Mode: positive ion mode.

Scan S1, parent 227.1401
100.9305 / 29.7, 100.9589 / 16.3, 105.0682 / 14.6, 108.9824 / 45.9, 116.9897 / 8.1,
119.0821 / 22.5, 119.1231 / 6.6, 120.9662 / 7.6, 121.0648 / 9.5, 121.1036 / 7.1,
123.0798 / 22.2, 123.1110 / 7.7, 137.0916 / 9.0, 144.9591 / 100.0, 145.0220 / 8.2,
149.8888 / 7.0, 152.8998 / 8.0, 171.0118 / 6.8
Small ions: 121.0648 C8H9O+. No formula scored well. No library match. It comes off at 18.8 min.

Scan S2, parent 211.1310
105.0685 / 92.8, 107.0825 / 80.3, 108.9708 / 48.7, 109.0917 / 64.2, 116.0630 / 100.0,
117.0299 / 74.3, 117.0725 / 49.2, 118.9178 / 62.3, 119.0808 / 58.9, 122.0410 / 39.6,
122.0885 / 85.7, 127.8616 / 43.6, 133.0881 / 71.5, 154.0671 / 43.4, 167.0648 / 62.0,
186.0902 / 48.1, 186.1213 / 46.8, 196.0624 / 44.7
No formula scored well. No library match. It comes off at 15.8 min.

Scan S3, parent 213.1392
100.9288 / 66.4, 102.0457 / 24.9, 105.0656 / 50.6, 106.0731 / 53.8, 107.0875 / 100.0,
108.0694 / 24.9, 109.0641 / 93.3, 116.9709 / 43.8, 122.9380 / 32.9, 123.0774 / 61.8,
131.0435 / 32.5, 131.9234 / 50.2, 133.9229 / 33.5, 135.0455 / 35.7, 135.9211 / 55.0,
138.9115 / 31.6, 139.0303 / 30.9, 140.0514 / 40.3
Tentative composition C14H17N2+. The call may need more than this one scan. Some main peaks are unassigned, so the spectrum may be mixed. It comes off at 18.0 min.

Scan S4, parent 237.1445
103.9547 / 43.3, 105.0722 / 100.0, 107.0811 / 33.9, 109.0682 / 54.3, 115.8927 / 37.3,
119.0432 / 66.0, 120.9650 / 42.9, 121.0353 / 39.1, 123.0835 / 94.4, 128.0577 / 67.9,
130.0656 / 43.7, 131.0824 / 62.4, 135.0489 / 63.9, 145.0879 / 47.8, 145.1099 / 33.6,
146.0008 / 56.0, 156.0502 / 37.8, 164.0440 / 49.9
Small ions: 107.0811 C3H11N2O2+. No formula scored well. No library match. It comes off at 17.1 min.

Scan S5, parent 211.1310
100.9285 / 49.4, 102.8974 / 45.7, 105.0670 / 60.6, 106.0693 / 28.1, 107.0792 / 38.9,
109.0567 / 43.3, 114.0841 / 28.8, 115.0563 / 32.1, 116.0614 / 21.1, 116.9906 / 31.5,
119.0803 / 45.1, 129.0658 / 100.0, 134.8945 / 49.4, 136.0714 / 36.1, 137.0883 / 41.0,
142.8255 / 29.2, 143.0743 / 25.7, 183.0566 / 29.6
No formula scored well. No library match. It comes off at 15.1 min.

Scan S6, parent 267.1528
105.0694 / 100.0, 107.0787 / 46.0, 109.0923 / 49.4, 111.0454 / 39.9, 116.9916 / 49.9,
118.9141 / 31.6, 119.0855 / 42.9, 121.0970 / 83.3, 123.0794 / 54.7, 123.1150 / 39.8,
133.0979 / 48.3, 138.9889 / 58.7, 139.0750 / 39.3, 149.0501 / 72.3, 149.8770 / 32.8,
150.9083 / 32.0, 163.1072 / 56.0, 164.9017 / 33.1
Small ions: 119.0855 C9H11+, 105.0694 C8H9+. No formula scored well. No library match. It comes off at 16.7 min.

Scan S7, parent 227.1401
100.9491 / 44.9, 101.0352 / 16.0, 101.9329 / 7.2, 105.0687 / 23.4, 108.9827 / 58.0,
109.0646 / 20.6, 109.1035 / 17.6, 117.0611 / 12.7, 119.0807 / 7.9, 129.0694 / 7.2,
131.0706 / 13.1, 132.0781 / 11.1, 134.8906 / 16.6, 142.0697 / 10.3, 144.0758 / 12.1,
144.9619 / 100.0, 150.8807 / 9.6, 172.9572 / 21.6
Small ions: 131.0706 C6H11O3+, 109.0646 C7H9O+. No formula scored well. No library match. It comes off at 18.6 min.

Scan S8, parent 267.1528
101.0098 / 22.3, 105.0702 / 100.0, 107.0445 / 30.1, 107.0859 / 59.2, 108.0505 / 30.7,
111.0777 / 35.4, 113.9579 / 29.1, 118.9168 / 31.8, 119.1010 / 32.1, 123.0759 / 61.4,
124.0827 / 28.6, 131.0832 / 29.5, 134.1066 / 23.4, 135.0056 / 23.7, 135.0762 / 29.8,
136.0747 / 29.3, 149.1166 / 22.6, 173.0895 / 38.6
Small ions: 107.0859 C8H11+, 105.0702 C8H9+. No formula scored well. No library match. It comes off at 18.2 min.

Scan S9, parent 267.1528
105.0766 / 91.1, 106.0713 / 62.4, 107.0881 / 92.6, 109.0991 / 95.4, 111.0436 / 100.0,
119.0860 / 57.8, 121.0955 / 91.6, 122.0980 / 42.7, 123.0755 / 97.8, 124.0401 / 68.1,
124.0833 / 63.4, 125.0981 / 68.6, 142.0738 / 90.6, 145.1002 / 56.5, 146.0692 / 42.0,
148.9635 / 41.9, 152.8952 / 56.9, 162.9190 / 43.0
Losses from the precursor: C6H10O4 to 121.0955. Small ions: 119.0860 C9H11+. No formula scored well. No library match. It comes off at 18.1 min.

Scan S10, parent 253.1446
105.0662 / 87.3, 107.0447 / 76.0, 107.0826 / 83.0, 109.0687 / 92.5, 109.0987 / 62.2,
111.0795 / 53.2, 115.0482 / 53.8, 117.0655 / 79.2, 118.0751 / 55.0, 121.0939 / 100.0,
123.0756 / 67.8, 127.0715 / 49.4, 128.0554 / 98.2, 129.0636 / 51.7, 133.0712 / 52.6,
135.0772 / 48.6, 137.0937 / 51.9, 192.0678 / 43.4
Small ions: 105.0662 C3H9N2O2+. No formula scored well. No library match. It comes off at 15.5 min.

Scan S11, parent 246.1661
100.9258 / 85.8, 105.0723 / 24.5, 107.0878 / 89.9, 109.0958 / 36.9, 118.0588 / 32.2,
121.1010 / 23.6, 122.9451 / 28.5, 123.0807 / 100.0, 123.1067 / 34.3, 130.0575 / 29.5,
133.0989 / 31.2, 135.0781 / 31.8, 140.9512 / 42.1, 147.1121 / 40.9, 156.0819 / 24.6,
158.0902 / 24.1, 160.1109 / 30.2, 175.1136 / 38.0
No formula scored well. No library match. It comes off at 16.0 min.

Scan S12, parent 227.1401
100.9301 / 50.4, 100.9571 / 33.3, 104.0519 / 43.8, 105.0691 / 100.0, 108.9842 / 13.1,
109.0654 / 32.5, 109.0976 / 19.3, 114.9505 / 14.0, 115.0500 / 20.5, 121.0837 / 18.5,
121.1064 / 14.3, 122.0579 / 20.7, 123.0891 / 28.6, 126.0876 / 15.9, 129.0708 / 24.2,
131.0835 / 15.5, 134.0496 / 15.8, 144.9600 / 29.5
Small ions: 115.0500 C4H7N2O2+. No formula scored well. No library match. It comes off at 16.5 min.

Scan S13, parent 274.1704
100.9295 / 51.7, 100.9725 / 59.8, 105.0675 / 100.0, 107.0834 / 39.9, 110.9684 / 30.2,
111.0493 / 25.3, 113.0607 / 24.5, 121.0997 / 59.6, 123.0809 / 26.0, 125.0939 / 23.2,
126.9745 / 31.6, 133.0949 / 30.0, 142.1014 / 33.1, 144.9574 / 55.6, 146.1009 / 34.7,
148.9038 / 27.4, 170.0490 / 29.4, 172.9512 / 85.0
No formula scored well. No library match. It comes off at 17.1 min.

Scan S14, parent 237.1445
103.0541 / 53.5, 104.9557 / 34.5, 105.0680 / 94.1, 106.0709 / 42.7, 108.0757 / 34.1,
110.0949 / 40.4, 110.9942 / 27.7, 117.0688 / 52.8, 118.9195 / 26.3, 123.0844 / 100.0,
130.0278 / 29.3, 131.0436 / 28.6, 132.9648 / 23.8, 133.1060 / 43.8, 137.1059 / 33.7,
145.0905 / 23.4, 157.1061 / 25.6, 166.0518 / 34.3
No formula scored well. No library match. It comes off at 16.6 min.

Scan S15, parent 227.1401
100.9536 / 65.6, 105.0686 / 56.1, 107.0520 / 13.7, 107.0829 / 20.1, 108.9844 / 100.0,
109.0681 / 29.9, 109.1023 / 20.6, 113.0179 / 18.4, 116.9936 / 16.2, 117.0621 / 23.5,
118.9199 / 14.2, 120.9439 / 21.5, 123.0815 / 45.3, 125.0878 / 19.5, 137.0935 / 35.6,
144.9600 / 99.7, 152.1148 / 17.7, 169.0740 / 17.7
No formula scored well. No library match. It comes off at 17.7 min.

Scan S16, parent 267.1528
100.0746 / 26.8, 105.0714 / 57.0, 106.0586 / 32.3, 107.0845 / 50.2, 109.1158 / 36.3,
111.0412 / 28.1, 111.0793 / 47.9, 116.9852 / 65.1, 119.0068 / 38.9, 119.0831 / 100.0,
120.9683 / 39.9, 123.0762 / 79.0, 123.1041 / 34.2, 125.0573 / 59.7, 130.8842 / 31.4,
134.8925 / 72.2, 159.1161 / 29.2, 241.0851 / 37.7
No formula scored well. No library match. It comes off at 17.0 min.

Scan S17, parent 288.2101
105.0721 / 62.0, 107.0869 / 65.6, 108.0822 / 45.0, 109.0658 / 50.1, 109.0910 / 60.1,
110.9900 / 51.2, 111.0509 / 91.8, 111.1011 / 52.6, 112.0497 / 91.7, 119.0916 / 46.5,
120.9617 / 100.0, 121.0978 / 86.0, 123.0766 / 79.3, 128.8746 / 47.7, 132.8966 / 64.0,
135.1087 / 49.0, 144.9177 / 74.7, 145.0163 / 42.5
No formula scored well. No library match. It comes off at 17.0 min.

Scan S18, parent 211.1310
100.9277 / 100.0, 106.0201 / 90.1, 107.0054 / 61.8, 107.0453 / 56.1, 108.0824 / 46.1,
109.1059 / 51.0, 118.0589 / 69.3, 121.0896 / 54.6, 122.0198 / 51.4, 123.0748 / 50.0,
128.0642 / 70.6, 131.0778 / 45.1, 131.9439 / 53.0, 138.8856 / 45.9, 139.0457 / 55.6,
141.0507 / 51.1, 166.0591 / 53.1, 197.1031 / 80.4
No formula scored well. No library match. It comes off at 17.9 min.

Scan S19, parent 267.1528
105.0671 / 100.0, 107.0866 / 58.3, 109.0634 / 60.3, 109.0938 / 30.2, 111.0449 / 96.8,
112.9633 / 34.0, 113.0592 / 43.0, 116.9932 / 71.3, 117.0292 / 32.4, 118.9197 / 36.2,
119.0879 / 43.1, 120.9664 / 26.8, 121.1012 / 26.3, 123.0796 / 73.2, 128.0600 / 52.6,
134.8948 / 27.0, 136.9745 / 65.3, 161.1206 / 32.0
Small ions: 121.1012 C9H13+. No formula scored well. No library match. It comes off at 17.8 min.

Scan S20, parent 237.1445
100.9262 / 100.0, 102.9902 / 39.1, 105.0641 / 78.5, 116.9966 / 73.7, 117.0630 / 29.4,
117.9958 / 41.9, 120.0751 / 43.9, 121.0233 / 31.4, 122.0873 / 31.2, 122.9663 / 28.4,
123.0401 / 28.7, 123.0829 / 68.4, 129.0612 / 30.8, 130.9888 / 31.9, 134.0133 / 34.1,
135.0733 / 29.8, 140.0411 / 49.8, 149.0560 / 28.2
No formula scored well. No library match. It comes off at 17.9 min.

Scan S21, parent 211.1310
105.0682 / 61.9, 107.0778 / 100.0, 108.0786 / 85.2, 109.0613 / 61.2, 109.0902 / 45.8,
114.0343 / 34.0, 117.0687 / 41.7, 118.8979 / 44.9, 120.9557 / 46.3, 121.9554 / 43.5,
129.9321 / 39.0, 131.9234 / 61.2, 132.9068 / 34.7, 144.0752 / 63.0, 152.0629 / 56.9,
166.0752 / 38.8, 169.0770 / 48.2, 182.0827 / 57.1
No formula scored well. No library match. It comes off at 17.3 min.

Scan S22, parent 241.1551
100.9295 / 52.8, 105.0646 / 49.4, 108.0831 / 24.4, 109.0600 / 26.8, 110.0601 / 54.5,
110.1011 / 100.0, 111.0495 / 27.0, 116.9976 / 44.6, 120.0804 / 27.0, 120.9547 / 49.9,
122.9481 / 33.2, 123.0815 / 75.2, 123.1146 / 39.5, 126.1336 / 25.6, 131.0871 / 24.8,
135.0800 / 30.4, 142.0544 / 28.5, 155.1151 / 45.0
Tentative composition C12H21N2O3+. Some main peaks are unassigned, so the spectrum may be mixed. It comes off at 18.3 min.

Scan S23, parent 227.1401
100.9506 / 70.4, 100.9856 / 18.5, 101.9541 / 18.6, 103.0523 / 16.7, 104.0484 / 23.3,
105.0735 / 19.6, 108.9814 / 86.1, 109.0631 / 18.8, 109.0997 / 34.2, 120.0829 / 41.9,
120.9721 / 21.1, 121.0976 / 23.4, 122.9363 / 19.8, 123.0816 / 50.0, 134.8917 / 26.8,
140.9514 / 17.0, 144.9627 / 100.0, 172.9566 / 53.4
Small ions: 121.0976 C4H13N2O2+. No formula scored well. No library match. It comes off at 18.5 min.

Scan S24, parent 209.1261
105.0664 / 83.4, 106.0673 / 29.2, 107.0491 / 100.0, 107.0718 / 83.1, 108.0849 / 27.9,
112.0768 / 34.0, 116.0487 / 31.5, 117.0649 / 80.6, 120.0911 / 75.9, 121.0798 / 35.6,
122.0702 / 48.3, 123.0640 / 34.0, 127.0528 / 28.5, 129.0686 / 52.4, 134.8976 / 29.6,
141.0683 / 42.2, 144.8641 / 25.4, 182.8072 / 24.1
The ion at 105.0664 would be the monomer if this is a proton-bound dimer. Small ions: 105.0664 C3H9N2O2+. No formula scored well. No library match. It comes off at 18.9 min.

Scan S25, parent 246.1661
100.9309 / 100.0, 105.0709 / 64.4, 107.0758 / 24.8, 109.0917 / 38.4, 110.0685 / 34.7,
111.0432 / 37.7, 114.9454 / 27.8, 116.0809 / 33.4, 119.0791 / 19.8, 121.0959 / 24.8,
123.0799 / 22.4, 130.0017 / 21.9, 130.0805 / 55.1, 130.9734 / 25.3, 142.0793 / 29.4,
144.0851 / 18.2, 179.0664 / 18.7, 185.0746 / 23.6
No formula scored well. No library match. It comes off at 17.4 min.

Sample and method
Listed for the study as a whole: rat, mouse
Instrument: 6530 QTOF/MS
Preparation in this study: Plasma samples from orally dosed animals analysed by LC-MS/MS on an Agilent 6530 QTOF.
Sample: material: plasma; time: 1 h
Title: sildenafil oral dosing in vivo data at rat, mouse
Tags: sildenafil, in vivo, oral dosing, rat, mouse
